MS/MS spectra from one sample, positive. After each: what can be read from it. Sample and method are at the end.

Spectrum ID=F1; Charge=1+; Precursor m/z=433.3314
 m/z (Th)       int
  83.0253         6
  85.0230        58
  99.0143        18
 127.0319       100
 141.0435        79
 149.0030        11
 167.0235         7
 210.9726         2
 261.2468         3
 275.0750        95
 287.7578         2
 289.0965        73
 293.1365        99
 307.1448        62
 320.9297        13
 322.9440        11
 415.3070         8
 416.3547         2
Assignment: Ion formula probably C27H45O4+. A better scan would help confirm this. Much of the strong signal is not assigned to this ion. It comes off at 40.9 min.

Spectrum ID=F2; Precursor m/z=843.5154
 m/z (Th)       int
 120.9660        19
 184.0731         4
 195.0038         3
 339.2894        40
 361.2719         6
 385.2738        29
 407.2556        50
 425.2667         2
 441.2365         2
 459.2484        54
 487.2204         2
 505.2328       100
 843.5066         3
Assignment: Ion formula probably C46H77NaO10P+. It comes off at 40.9 min.
Peaks:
m/z 339.2894 C21H39O3+
m/z 361.2719 C21H38NaO3+
m/z 385.2738 C25H37O3+
m/z 459.2484 C21H41NaO7P+
m/z 505.2328 C25H39NaO7P+
m/z 843.5066 precursor

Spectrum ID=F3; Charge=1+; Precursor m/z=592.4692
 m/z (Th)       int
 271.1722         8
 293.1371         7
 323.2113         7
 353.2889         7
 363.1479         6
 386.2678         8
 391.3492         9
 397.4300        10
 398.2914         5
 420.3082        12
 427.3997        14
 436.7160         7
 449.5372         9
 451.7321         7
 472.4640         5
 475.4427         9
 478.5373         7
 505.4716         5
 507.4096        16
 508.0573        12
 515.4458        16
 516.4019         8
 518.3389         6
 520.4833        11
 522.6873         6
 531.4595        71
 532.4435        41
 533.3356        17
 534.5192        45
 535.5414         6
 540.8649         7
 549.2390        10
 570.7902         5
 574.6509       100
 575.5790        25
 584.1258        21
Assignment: Composition C32H67NO6P+; not identified further. A better scan would help confirm this. It comes off at 41.1 min.

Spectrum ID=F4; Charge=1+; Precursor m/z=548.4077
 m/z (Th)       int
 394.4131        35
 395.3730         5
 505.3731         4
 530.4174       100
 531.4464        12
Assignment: Ion formula probably C29H59NO6P+. A better scan would help confirm this. Much of the strong signal is not assigned to this ion. It comes off at 41.3 min.

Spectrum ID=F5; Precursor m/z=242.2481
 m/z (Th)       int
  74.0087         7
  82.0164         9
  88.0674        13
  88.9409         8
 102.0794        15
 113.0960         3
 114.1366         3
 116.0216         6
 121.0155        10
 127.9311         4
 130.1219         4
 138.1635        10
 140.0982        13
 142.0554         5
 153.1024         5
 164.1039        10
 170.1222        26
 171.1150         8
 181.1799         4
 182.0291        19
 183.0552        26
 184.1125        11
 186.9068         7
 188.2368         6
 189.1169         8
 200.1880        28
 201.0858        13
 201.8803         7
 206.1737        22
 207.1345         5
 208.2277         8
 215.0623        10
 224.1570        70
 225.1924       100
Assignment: Ion formula probably C15H32NO+. A better scan would help confirm this. It comes off at 41.2 min.

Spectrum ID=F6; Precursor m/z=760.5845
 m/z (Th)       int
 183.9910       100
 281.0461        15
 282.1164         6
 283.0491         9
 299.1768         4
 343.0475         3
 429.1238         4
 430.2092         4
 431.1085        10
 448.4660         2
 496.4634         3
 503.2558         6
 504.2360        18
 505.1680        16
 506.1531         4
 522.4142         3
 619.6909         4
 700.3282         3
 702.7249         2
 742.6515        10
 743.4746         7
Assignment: Ion formula probably C42H83NO8P+. A better scan would help confirm this. It comes off at 41.2 min.

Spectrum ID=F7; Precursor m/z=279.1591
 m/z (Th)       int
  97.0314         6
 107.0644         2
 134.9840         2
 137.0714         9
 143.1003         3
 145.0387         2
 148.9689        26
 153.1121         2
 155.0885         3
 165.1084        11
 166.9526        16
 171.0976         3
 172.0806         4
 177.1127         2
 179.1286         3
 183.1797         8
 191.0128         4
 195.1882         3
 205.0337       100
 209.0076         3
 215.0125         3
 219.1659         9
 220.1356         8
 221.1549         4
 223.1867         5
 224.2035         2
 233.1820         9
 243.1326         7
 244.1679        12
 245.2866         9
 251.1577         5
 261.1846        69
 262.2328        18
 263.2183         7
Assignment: Composition C16H23O4+; not identified further. A better scan would help confirm this. Much of the strong signal is not assigned to this ion. It comes off at 41.1 min.

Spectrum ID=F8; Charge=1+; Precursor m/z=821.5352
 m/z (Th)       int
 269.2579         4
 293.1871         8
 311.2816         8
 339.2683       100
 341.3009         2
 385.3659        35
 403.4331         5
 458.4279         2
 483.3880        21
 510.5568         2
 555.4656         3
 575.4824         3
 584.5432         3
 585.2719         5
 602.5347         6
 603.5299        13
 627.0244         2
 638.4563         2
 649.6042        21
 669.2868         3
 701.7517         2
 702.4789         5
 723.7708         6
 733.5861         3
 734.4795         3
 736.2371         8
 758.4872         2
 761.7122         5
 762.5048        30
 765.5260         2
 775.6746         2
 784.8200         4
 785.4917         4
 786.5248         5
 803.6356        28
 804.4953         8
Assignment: Ion formula probably C46H78O10P+. A better scan would help confirm this. It comes off at 41.3 min.

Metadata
Organism or sample type: Homo sapiens
MS platform: LTQ Orbitrap Velos
Sample metadata: material: Calu-3 2B4 cells; method: lipidomics, positive mode; time: 3 hours; treatment: MERS-CoV delta4b mutant infection
Study: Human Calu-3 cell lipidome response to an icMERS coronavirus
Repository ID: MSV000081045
